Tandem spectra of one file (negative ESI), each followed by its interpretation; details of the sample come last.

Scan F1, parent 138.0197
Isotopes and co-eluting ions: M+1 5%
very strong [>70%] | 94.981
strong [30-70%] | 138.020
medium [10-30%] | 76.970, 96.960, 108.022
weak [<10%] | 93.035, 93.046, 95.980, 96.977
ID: Composition C6H4NO3-; not identified further. Much of the strong signal is not assigned to this ion. Retention 0.9 min. CE 30.

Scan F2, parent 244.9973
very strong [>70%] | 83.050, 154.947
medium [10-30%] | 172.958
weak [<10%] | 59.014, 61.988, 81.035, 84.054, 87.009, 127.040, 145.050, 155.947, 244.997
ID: Likely inorganic or metal-containing ion. This scan alone may not settle the call. Estimated probability 0.78. The spectrum may be mixed. Retention 0.8 min. CE 30.

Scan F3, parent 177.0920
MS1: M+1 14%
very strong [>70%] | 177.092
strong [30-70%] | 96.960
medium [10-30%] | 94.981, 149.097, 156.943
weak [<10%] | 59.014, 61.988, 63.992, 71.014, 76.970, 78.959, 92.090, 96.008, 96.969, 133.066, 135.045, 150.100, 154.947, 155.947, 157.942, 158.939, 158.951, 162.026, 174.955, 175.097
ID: Ion C11H13O2-, likely [M-H]- of C11H14O2; structure open. Retention 0.9 min. CE 30.

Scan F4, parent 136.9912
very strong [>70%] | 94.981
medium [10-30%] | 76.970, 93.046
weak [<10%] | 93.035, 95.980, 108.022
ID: Likely inorganic or metal-containing ion. Estimated probability 0.80. The spectrum may be mixed. Retention 0.9 min. CE 30.

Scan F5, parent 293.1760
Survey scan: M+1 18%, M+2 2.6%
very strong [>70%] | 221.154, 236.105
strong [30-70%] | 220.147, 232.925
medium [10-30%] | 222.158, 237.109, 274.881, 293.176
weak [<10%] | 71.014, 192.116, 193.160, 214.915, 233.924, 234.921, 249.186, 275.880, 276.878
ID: Tentative formulas, best first: C17H25O4- (score 0.82, explains 52%). Assuming C17H25O4-: assigned ions: 221.154 C14H21O2-, 193.160 C13H21O-, 71.014 C3H3O2-. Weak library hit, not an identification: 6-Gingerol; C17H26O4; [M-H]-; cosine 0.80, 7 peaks. Retention 0.9 min. CE 30.

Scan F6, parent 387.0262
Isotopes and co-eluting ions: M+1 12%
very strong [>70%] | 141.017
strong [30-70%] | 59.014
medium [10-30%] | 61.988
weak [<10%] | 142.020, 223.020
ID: Likely salt cluster ion: C10H15O10Na4-. Estimated probability 0.86. Retention 0.9 min. CE 30.

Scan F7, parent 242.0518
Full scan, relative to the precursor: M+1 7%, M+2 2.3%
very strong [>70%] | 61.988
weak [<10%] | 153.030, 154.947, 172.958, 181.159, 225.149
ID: Best ion formula, uncertain: C6H12NO9-. The call may need more than this one scan. Estimated probability 0.81. Retention 0.9 min. CE 30.

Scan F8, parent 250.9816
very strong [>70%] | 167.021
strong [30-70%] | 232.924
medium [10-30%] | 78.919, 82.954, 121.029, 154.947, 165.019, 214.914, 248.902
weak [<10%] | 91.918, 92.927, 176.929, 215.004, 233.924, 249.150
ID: Likely inorganic or metal-containing ion. Estimated probability 0.80. Retention 0.8 min. CE 30.

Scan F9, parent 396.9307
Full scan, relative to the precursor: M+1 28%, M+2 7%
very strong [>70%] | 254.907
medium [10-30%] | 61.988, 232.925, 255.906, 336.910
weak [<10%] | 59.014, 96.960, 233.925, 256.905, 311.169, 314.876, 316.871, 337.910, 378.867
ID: Likely inorganic or metal-containing ion. Estimated probability 0.80. Retention 0.9 min. CE 30.

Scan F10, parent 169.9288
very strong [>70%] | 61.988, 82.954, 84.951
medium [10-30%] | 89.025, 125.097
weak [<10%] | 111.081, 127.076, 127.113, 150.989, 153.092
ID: Formula: undetermined. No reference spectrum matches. Retention 0.8 min. CE 30.

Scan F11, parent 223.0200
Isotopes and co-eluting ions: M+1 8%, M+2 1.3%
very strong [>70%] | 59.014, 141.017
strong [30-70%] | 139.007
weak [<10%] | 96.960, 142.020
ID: Likely salt cluster ion: C6H9O6Na2-. Estimated probability 0.97. Retention 0.8 min. CE 30.

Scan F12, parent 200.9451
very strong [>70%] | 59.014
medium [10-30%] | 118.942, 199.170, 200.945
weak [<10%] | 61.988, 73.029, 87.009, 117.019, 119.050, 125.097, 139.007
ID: Formula: undetermined. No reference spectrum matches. Retention 0.8 min. CE 30.

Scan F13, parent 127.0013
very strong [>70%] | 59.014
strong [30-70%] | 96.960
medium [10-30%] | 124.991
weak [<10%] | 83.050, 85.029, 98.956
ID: Low-mass fragments fit 59.014 C2H3O2-. Formula: undetermined. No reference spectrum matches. Retention 0.8 min. CE 30.

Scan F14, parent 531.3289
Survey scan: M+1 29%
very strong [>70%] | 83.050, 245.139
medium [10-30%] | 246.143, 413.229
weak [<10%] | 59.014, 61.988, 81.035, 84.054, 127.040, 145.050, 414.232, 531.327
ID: Tentative formulas, best first: C26H47N2O9- (score 0.87, explains 80%). Assuming C26H47N2O9-: assigned ions: 413.229 C20H33N2O7-, 245.139 C12H21O5-, 145.050 C6H9O4-, 127.040 C6H7O3-, 83.050 C5H7O-, 59.014 C2H3O2-. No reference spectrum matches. Retention 0.9 min. CE 30.

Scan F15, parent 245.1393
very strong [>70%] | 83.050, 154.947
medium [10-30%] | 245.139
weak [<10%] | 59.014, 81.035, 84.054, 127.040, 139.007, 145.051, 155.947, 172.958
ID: Ion C12H21O5-, likely [M-H]- of C12H22O5; structure open. Estimated probability 0.86. The spectrum may be mixed. Retention 0.8 min. CE 30.
Candidates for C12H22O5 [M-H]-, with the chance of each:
- 6-(3-hydroxyhexoxy)-6-oxohexanoic acid, CCCC(O)CCOC(=O)CCCCC(=O)O: 0.04
- 6-(4-hydroxyhexoxy)-6-oxohexanoic acid, CCC(O)CCCOC(=O)CCCCC(=O)O: 0.04
- 6-(5-hydroxyhexoxy)-6-oxohexanoic acid, CC(O)CCCCOC(=O)CCCCC(=O)O: 0.04
- other: 0.88
Peak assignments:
- 81.035 C5H5O-
- 83.050 C5H7O-
- 127.040 C6H7O3-
- 145.051 C6H9O4-
- 245.139 C12H21O5- (precursor)

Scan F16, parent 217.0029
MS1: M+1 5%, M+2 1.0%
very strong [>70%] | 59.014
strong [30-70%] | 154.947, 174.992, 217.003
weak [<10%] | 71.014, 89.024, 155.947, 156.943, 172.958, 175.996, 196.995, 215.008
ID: Neutral losses: C2H2O to 174.992. Low-mass fragments fit 59.014 C2H3O2-. Formula: undetermined. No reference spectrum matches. Retention 0.9 min. CE 30.

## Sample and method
Organism or sample type: Homo sapiens
Mass spectrometer: Thermo Q Exactive Orbitrap
Study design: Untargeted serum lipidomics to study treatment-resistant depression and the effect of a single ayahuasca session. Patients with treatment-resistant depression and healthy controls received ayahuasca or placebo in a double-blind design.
Material: blood serum
Clinical group: healthy control
Treatment: placebo
Run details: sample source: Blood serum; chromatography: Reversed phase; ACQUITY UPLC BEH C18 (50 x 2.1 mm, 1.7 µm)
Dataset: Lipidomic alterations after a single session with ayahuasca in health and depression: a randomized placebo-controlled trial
